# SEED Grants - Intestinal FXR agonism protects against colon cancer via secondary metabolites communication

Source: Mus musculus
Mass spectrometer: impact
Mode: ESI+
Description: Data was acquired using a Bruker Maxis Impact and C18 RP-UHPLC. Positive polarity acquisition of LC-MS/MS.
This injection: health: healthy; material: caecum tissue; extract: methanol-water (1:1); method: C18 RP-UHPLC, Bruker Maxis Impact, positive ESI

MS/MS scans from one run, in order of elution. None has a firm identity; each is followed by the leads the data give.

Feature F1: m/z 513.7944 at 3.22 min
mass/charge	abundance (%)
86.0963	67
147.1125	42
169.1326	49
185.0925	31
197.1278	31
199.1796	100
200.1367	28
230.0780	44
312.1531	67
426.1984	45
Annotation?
Low-mass fragments fit 86.0963 C5H12N+.

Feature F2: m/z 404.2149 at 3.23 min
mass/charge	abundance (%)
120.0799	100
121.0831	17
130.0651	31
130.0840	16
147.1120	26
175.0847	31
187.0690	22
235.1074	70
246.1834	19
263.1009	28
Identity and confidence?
Low-mass fragments fit 147.1120 C6H15N2O2+, 130.0651 C9H8N+, 120.0799 C8H10N+.

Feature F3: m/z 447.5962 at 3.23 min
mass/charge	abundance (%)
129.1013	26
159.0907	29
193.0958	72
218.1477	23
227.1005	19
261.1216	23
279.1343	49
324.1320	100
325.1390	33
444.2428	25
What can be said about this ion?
Low-mass fragments fit 159.0907 C10H11N2+.

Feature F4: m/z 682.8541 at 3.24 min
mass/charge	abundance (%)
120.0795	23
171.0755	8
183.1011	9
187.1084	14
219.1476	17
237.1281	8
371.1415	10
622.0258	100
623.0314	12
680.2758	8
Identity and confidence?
Low-mass fragments fit 171.0755 C7H11N2O3+.

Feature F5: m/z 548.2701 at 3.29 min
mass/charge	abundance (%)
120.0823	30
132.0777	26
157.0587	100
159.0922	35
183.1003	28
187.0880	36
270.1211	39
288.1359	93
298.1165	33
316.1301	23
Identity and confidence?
Unknown.

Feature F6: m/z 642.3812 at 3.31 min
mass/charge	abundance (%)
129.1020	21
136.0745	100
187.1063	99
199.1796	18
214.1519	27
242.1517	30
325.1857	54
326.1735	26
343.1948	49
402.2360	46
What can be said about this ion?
Ion C29H52N7O9+, likely [M+H]+ of C29H51N7O9; structure open. This scan alone may not settle the call.
Annotated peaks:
- 129.1020: C6H13N2O+
- 136.0745: C8H10NO+
- 187.1063: C8H15N2O3+
- 199.1796: C11H23N2O+
- 326.1735: C20H24NO3+

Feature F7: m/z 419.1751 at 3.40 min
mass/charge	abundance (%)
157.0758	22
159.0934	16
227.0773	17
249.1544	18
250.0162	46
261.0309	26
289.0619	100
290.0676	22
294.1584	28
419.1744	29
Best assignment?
Unassigned.

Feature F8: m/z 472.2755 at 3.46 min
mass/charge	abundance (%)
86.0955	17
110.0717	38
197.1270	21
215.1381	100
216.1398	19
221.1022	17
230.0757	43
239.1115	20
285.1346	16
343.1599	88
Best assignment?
Low-mass fragments fit 86.0955 C5H12N+.

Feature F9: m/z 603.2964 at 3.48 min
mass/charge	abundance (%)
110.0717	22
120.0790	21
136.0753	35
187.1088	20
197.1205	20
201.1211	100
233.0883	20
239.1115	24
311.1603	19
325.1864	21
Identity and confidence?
Unassigned.

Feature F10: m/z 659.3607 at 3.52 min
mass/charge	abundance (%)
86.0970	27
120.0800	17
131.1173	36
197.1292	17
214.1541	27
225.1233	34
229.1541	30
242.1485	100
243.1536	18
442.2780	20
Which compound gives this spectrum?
Low-mass fragments fit 120.0800 C8H10N+, 86.0970 C5H12N+.

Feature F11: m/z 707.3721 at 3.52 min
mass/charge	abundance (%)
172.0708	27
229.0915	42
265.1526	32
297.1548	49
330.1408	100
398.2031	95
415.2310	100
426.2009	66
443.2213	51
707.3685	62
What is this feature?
No annotation.

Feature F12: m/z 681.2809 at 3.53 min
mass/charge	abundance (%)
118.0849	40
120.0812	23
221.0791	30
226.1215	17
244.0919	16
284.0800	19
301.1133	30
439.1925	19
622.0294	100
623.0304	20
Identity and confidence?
Low-mass fragments fit 120.0812 C8H10N+, 118.0849 C5H12NO2+.

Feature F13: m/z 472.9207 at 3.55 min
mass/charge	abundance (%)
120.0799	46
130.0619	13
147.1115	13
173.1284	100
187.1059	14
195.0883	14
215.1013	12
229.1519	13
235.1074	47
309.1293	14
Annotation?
Low-mass fragments fit 147.1115 C6H15N2O2+, 120.0799 C8H10N+.

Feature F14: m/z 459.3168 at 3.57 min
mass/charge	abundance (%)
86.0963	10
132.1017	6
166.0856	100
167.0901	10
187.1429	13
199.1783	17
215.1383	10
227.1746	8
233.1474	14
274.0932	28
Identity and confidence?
Ion C22H43N4O6+, likely [M+H]+ of C22H42N4O6; structure open. Class: Polypeptides. This scan alone may not settle the call.
Annotated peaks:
- 86.0963: C5H12N+
- 132.1017: C6H14NO2+
- 166.0856: C9H12NO2+
- 187.1429: C9H19N2O2+
- 215.1383: C10H19N2O3+
- 227.1746: C12H23N2O2+
- 233.1474: C10H21N2O4+

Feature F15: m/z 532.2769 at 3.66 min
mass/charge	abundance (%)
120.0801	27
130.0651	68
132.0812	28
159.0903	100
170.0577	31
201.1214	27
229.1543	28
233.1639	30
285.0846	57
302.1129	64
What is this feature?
Low-mass fragments fit 132.0812 C9H10N+, 130.0651 C9H8N+, 120.0801 C8H10N+.

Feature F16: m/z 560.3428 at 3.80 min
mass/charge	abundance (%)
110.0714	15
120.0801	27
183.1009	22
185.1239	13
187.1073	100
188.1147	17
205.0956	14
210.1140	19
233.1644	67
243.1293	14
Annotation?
Low-mass fragments fit 120.0801 C8H10N+.

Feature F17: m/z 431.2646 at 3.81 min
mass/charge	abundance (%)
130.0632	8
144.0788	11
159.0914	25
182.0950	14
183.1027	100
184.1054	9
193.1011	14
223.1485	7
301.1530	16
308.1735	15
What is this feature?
Low-mass fragments fit 159.0914 C10H11N2+.

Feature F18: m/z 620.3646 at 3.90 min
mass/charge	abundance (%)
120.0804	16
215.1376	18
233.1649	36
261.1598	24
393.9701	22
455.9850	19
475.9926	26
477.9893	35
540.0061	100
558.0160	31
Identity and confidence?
The ion is C31H50N5O8+. This scan alone may not settle the call. Much of the strong signal is not assigned to this ion.

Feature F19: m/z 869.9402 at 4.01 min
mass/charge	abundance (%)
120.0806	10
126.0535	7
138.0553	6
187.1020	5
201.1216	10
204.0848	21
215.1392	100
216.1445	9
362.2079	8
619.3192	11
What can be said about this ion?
Low-mass fragments fit 138.0553 C7H8NO2+, 120.0806 C8H10N+.

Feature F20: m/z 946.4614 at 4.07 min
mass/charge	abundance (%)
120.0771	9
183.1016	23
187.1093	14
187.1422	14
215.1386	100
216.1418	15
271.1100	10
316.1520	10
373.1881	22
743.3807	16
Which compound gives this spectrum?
Losses from the precursor: C8H13NO5 to 743.3807.

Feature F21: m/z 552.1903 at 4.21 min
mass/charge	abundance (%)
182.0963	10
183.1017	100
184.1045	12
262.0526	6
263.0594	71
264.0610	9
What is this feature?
Not annotated.

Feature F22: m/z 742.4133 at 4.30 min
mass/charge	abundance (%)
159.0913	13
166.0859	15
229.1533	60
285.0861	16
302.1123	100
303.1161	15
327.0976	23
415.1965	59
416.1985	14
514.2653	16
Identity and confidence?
Best ion formula, uncertain: C37H56N7O9+.
Annotated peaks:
- 159.0913: C10H11N2+
- 166.0859: C9H12NO2+
- 229.1533: C11H21N2O3+
- 514.2653: C26H36N5O6+

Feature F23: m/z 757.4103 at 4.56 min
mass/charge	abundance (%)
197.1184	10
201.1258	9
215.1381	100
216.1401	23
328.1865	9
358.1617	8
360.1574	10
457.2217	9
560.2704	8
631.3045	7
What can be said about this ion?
No confident match or formula.

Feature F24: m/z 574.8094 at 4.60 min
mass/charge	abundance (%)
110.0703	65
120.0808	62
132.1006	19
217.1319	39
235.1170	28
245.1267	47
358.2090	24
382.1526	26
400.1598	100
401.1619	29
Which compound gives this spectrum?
Low-mass fragments fit 120.0808 C8H10N+, 110.0703 C5H8N3+.

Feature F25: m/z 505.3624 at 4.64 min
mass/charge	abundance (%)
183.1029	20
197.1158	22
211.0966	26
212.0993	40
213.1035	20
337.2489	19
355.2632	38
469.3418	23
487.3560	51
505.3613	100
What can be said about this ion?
Best ion formula, uncertain: C29H49N2O5+. Class: Steroids and steroid derivatives.
Annotated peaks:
- 183.1029: C13H13N+•
- 197.1158: C11H17O3+
- 211.0966: C11H15O4+
- 337.2489: C19H33N2O3+
- 355.2632: C24H35O2+
- 469.3418: C29H45N2O3+
- 505.3613: C29H49N2O5+ (precursor)

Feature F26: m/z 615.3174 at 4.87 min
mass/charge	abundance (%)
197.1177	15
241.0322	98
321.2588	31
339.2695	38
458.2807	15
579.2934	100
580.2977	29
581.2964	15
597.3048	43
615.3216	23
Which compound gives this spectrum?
Ion C30H51N2O7S2+, likely [M+H]+ of C30H50N2O7S2; structure open. Class: Steroids and steroid derivatives.
Annotated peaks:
- 197.1177: C11H17O3+
- 321.2588: C21H37S+
- 339.2695: C21H39OS+
- 579.2934: C30H47N2O5S2+
Ranked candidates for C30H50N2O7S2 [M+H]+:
- CC(CCC(=O)NC(CSSCC(N)C(=O)O)C(=O)O)C1CCC2C3CCC4CC(O)CCC4(C)C3CC(O)C12C (in silico) (23%)
- not listed (77%)

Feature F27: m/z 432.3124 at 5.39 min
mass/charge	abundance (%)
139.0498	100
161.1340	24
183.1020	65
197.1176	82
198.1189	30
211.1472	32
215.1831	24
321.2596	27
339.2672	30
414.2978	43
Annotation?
Best ion formula, uncertain: C26H42NO4+.

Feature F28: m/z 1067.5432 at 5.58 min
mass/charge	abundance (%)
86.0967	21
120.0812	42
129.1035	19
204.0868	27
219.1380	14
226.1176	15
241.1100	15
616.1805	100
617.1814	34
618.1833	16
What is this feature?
Low-mass fragments fit 120.0812 C8H10N+, 86.0967 C5H12N+.

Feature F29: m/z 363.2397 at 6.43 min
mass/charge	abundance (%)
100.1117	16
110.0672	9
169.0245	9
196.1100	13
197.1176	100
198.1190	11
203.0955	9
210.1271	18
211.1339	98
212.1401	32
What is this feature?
Low-mass fragments fit 100.1117 C6H14N+.

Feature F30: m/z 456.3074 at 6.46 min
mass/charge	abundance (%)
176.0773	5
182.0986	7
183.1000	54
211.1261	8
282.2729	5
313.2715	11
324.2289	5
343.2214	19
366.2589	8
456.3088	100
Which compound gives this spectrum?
Ion C26H43NNaO4+, likely [M+Na]+ of C26H43NO4; structure open. Another ion of the same compound would help confirm this.
Annotated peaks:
- 183.1000: C10H15O3+
- 313.2715: C19H37O3+
- 324.2289: C20H31NNaO+
- 343.2214: C20H32NaO3+
- 366.2589: C19H37NNaO4+
